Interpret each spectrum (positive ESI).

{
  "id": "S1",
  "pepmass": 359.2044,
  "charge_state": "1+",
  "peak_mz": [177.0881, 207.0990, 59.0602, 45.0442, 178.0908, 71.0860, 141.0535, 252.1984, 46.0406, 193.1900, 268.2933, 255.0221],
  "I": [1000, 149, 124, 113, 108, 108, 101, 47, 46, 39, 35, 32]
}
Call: Low-mass fragments fit 71.0860 C5H11+, 59.0602 C2H7N2+. No formula scored well. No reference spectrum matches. tR 111.5 min.

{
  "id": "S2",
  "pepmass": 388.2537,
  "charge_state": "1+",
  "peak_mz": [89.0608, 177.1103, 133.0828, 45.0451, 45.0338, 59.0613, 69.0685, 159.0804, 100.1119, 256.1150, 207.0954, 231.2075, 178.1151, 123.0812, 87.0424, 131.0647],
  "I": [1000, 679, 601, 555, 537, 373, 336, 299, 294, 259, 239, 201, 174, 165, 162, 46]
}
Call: Main product ions: 159.0804 C11H11O+, 123.0812 C8H11O+, 45.0338 C2H5O+. Ion formula probably C16H38NO9+. tR 111.7 min.

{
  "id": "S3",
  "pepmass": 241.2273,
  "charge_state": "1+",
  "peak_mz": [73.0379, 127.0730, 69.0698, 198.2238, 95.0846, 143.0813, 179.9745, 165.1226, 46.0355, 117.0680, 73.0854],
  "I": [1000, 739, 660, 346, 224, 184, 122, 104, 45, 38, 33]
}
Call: Ion formula probably C14H29N2O+. Some main peaks are unassigned, so the spectrum may be mixed. tR 111.7 min.

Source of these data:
Species: Homo sapiens
Instrument: 6545 Q-TOF LC/MS
Study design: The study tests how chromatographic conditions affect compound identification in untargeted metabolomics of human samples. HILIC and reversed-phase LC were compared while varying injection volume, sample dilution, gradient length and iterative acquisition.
Dose: 10 uL injection
Dataset: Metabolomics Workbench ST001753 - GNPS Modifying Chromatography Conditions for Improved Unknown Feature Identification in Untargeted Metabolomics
Tags: GNPS
